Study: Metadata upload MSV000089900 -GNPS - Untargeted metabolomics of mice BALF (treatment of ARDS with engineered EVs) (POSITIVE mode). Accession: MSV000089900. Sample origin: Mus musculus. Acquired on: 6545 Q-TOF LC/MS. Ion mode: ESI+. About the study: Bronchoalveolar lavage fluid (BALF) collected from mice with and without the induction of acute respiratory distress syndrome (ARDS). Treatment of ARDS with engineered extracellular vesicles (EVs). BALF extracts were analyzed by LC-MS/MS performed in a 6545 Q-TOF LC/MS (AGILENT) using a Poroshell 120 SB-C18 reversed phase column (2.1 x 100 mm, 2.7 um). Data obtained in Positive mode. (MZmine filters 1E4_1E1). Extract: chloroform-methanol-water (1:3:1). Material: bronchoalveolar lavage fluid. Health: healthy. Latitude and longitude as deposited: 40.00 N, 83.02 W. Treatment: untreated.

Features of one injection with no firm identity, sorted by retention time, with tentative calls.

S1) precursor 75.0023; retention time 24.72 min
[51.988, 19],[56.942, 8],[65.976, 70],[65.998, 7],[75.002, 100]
Likely inorganic or metal-containing ion. (p = 0.65)

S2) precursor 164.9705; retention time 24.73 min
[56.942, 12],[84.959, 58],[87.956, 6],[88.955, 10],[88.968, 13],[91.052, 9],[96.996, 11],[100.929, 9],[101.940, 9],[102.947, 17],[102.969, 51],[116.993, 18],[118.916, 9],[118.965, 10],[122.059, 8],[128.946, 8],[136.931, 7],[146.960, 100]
Likely inorganic or metal-containing ion. (p = 0.80)

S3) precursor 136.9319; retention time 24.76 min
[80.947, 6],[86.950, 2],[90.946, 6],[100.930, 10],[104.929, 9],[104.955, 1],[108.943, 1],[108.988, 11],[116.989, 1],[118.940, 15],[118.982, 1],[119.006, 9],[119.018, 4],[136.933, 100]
Likely inorganic or metal-containing ion. A better scan would help confirm this. (p = 0.78)

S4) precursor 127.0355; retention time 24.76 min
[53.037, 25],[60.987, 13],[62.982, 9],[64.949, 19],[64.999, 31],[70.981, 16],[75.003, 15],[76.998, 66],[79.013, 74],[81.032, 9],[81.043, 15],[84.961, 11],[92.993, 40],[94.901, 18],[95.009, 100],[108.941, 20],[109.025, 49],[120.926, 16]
Probably not a sample metabolite as such: magnesium adduct ion, MgC3H7N2O2+. (p = 0.71)

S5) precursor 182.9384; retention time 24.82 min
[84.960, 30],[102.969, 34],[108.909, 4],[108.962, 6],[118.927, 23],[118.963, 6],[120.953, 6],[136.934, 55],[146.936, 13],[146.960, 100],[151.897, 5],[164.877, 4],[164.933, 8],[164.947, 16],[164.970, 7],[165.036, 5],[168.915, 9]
Likely inorganic or metal-containing ion. (p = 0.80)

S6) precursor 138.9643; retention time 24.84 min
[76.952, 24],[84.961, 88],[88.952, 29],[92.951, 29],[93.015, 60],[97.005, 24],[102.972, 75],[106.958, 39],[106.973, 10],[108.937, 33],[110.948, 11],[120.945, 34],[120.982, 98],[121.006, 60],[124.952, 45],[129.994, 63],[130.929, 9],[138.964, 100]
Likely inorganic or metal-containing ion. (p = 0.65)

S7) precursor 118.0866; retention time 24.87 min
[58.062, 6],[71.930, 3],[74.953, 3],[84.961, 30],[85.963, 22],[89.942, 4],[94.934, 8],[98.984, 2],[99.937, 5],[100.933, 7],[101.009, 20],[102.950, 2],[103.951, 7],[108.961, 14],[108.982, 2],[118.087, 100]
Ion formula probably C5H12NO2+.

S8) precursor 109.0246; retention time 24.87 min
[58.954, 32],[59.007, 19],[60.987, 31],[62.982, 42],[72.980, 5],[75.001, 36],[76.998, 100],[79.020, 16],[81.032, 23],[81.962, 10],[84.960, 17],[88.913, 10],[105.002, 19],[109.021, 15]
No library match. No confident formula. Mass differences fit CH4O to 76.998, C2H6O to 62.982.

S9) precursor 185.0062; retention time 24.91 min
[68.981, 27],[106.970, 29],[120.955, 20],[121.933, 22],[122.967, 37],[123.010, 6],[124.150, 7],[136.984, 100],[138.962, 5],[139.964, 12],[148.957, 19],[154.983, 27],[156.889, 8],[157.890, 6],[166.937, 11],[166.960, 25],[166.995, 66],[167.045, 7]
Likely inorganic or metal-containing ion. (p = 0.80)

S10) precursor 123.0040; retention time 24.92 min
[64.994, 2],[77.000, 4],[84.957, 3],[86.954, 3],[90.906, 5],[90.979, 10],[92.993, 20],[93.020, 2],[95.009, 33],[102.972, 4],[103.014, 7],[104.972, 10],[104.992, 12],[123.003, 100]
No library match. No confident formula. Mass differences fit CO to 95.009, CH2O to 92.993.

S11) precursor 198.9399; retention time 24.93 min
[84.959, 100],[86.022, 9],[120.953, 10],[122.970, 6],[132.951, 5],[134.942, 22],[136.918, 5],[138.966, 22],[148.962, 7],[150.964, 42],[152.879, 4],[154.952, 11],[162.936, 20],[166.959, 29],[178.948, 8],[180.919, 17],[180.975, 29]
Likely inorganic or metal-containing ion. (p = 0.80)

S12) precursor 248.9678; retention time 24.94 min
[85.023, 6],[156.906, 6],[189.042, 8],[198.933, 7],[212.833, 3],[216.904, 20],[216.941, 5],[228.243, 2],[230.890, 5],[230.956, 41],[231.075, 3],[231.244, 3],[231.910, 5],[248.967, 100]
Likely inorganic or metal-containing ion. (p = 0.65)

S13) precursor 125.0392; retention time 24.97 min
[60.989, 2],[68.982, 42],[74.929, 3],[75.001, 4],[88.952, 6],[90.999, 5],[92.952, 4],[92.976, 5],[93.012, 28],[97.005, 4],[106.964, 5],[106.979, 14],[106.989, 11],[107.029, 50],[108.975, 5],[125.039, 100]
Probably not a sample metabolite as such: aluminium adduct ion, AlC2H10O4+. (p = 0.56)

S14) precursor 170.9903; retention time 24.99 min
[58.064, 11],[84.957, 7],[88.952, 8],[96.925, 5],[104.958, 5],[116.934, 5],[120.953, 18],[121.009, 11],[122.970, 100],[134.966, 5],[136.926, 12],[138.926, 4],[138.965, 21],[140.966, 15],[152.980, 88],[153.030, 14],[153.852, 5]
Likely inorganic or metal-containing ion. (p = 0.80)

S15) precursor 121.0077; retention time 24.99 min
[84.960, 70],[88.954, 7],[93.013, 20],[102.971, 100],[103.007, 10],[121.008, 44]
Likely inorganic or metal-containing ion. (p = 0.80)
